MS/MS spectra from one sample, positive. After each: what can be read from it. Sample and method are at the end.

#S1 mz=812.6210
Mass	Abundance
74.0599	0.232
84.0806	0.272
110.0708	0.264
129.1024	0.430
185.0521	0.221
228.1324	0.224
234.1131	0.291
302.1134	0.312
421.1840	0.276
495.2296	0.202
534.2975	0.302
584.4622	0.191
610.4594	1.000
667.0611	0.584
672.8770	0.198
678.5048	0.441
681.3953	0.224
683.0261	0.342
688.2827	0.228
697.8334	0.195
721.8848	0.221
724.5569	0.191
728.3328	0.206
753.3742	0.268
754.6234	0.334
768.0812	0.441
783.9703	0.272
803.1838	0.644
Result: No confident match or formula. The spectrum may be mixed. Elutes at 603 s. Energy setting: 15.

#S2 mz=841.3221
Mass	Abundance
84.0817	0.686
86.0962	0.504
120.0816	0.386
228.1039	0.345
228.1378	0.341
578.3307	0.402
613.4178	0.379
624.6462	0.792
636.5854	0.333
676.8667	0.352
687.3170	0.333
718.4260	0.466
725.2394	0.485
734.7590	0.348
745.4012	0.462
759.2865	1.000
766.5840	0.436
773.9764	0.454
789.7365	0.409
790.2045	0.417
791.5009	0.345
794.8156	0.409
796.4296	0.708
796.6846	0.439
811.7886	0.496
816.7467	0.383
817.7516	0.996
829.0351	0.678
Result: No confident match or formula. The spectrum may be mixed. Elutes at 605 s. Energy setting: 15.

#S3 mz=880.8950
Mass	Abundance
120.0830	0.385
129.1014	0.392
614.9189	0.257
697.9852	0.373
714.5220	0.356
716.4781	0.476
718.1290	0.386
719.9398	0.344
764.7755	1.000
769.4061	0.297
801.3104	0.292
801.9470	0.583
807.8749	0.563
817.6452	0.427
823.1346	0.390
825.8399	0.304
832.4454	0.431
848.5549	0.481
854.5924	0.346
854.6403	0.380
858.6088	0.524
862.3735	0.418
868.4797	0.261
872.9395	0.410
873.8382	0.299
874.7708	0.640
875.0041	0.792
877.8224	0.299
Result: No confident match or formula. The spectrum may be mixed. Elutes at 564 s. Energy setting: 15.

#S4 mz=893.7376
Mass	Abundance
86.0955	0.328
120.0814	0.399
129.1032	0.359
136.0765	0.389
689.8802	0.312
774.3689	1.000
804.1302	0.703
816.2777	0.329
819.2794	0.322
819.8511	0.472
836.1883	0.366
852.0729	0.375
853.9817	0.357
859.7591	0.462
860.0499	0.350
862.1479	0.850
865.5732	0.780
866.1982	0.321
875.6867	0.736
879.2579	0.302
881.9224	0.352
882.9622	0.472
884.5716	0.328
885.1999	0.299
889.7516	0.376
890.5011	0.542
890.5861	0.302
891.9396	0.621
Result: No annotation. The spectrum may be mixed. Elutes at 577 s. Energy setting: 15.

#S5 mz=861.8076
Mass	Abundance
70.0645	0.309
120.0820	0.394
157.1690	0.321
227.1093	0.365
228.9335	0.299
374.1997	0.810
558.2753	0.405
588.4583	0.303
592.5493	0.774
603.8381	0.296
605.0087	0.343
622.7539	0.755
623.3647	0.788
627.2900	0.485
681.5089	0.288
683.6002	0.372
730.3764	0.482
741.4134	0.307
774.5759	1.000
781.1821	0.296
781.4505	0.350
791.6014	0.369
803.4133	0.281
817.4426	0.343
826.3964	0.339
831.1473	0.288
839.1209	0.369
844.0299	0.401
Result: Unknown. The spectrum may be mixed. Elutes at 603 s. Energy setting: 15.

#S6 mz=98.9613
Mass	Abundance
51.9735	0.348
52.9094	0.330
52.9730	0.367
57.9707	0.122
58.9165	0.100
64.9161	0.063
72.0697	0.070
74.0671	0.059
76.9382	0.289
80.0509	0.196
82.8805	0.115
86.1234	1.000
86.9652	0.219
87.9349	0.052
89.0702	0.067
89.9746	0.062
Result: Unassigned. Elutes at 626 s. Energy setting: 15.

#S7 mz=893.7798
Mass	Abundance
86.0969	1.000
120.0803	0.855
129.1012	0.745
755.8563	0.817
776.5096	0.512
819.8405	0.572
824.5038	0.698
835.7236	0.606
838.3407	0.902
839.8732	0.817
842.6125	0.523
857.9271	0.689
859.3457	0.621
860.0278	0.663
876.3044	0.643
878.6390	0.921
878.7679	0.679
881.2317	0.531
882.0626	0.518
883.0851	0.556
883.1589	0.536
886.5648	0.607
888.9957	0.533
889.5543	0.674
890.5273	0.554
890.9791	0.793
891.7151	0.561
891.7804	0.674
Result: Likely multiply charged ion. Another ion of the same compound would help confirm this. Estimated probability 0.90. The spectrum may be mixed. Elutes at 564 s. Energy setting: 15.

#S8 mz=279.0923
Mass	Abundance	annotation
77.0380	0.027
82.0671	0.021
106.0622	0.023
133.0194	0.050
143.8933	0.063
151.8837	0.154
153.0642	0.041
154.9657	0.031
155.8675	0.044
156.8916	0.100
157.8904	0.043
159.1150	0.036
169.0355	0.036
171.0279	0.026
171.0337	0.057
171.0388	0.027
171.8655	0.028
172.8703	0.023
173.0520	0.155
183.0352	0.061
201.0462	1.000	C12H10OP+ (loss of C6H6)
202.0512	0.127
203.0521	0.021
210.0977	0.028
221.0925	0.027
265.1068	0.021
279.0923	0.668	precursor
Result: [M+H]+ of C18H15OP; best candidate, uncertain: Triphenylphosphine oxide, O=P(c1ccccc1)(c1ccccc1)c1ccccc1. Likely class: Benzene and substituted derivatives. Estimated probability 0.68. Elutes at 627 s. Energy setting: 15.
Structure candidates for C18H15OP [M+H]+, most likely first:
- 0.68 Triphenylphosphine oxide, O=P(c1ccccc1)(c1ccccc1)c1ccccc1
- 0.32 not listed

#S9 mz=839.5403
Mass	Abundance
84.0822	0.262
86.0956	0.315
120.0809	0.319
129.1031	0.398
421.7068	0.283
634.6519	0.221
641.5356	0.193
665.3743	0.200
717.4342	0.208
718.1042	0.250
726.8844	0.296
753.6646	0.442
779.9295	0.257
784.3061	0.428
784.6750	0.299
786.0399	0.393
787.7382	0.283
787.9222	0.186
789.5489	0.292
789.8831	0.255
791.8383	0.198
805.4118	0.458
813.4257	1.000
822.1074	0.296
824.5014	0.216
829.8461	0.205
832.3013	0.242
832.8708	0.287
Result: Not annotated. The spectrum may be mixed. Elutes at 590 s. Energy setting: 15.

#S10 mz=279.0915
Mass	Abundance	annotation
79.0539	0.050
106.0667	0.049
113.8690	0.045
122.9844	0.033
125.1534	0.080
128.0609	0.054
128.0646	0.068
129.0667	0.042
131.0856	0.063
154.0778	0.034
155.0799	0.045
167.1201	0.052
173.0118	0.038
173.0515	0.193
179.0600	0.056	C10H12OP+
183.0350	0.083
199.0204	0.051
199.8621	0.098
200.9316	0.043
201.0450	1.000	C12H10OP+ (loss of C6H6)
201.1423	0.076
202.0461	0.089
202.0526	0.082
203.0499	0.085
203.2557	0.040
241.0508	0.076
248.0496	0.076
279.0939	0.385	precursor
Result: [M+H]+ of C18H15OP; best candidate, uncertain: Triphenylphosphine oxide, O=P(c1ccccc1)(c1ccccc1)c1ccccc1. Likely class: Benzene and substituted derivatives. Estimated probability 0.62. Elutes at 619 s. Energy setting: 15.
Structure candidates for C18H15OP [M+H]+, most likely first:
- 0.62 Triphenylphosphine oxide, O=P(c1ccccc1)(c1ccccc1)c1ccccc1
- 0.38 not listed

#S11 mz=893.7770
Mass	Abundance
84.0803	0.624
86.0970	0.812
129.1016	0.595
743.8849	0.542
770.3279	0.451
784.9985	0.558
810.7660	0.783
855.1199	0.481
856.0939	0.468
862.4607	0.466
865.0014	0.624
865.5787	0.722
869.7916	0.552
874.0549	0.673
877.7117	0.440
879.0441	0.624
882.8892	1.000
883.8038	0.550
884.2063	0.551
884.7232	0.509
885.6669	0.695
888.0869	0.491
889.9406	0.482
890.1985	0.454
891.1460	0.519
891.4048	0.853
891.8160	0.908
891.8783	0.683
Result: Likely multiply charged ion. Another ion of the same compound would help confirm this. Estimated probability 0.90. The spectrum may be mixed. Elutes at 566 s. Energy setting: 15.

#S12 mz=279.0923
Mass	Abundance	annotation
72.9372	0.051
77.0379	0.058
112.9583	0.029
129.0734	0.037
143.0879	0.025
154.0742	0.055
156.8912	0.046
157.0160	0.045
161.9989	0.025
165.8145	0.090
171.0376	0.039
172.9872	0.067
173.0480	0.123
183.0334	0.061
183.0383	0.077
200.0628	0.087
201.0464	1.000	C12H10OP+ (loss of C6H6)
202.0458	0.062
202.0554	0.054
204.7955	0.023
219.0529	0.028
221.0850	0.086
235.1124	0.065
247.1080	0.046
256.9716	0.029
279.0909	0.198	precursor
Result: [M+H]+ of C18H15OP; best candidate, uncertain: Triphenylphosphine oxide, O=P(c1ccccc1)(c1ccccc1)c1ccccc1. Likely class: Benzene and substituted derivatives. Estimated probability 0.62. Elutes at 627 s. Energy setting: 15.
Structure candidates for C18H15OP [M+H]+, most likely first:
- 0.62 Triphenylphosphine oxide, O=P(c1ccccc1)(c1ccccc1)c1ccccc1
- 0.38 not listed

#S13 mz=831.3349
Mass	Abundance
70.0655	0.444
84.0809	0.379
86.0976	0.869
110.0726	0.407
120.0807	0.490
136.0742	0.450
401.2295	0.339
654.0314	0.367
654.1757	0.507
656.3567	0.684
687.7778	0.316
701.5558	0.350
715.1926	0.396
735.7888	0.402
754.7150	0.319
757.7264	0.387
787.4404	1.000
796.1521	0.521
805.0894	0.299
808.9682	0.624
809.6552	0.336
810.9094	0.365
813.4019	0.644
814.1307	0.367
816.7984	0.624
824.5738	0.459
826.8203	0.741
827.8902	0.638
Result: Unknown. The spectrum may be mixed. Elutes at 569 s. Energy setting: 15.

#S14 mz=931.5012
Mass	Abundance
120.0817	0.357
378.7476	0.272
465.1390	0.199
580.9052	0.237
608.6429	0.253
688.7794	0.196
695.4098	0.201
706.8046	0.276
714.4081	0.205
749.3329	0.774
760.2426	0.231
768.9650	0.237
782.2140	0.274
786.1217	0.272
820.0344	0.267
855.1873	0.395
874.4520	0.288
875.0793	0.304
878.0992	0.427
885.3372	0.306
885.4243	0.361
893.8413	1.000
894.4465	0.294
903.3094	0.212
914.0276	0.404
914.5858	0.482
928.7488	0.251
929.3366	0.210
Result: No confident match or formula. The spectrum may be mixed. Elutes at 591 s. Energy setting: 15.

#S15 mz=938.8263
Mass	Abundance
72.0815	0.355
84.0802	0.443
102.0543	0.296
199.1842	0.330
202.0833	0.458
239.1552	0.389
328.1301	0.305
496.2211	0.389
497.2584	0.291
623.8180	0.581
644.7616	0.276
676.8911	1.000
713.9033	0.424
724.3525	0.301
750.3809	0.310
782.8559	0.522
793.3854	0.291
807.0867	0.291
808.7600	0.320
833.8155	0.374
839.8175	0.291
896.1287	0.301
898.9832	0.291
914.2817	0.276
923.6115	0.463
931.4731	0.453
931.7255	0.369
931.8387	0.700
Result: No confident match or formula. The spectrum may be mixed. Elutes at 614 s. Energy setting: 15.

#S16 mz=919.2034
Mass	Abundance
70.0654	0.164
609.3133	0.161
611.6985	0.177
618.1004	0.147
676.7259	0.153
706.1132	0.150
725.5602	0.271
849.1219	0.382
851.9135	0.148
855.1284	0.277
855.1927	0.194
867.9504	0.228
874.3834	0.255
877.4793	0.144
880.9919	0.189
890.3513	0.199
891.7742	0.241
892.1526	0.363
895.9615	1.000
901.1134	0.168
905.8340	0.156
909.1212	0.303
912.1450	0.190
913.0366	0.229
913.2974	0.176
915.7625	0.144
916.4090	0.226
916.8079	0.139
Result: Not annotated. The spectrum may be mixed. Elutes at 586 s. Energy setting: 15.

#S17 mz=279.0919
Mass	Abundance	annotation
95.0040	0.050
109.9690	0.056
130.0105	0.048
141.0693	0.079
142.0795	0.073
153.0723	0.040
159.1176	0.065
162.9422	0.036
169.0639	0.036
170.0273	0.089
172.9463	0.038
173.0480	0.220
177.9008	0.040
184.0435	0.060
185.9215	0.060
195.9410	0.060
199.0091	0.052
199.8641	0.062
200.1984	0.038
201.0445	1.000	C12H10OP+ (loss of C6H6)
201.0989	0.081
202.0477	0.039
206.9742	0.058
207.1421	0.137
226.0729	0.060
234.8283	0.036
268.1075	0.083
279.0916	0.668	precursor
Result: [M+H]+ of C18H15OP; best candidate, uncertain: Triphenylphosphine oxide, O=P(c1ccccc1)(c1ccccc1)c1ccccc1. Likely class: Benzene and substituted derivatives. Estimated probability 0.62. Elutes at 623 s. Energy setting: 15.
Structure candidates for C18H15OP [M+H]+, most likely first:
- 0.62 Triphenylphosphine oxide, O=P(c1ccccc1)(c1ccccc1)c1ccccc1
- 0.38 not listed

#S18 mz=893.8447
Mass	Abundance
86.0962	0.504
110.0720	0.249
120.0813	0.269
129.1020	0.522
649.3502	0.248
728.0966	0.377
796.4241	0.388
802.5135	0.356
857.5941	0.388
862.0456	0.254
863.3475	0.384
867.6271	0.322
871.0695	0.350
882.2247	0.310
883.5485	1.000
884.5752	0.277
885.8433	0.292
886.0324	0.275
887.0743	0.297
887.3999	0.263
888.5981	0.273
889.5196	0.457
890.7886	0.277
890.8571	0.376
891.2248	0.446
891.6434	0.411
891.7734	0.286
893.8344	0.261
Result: Unassigned. The spectrum may be mixed. Elutes at 580 s. Energy setting: 15.

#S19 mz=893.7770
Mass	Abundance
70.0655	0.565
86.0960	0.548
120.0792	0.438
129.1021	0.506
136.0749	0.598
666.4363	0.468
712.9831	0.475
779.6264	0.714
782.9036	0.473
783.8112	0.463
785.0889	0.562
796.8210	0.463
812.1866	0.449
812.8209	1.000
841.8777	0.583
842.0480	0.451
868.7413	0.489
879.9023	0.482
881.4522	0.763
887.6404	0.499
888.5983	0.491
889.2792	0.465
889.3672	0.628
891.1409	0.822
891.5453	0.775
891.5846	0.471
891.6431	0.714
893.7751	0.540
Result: Likely multiply charged ion. Another ion of the same compound would help confirm this. Estimated probability 0.90. The spectrum may be mixed. Elutes at 566 s. Energy setting: 15.

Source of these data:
MS platform: Waters SYNAPT G2-S
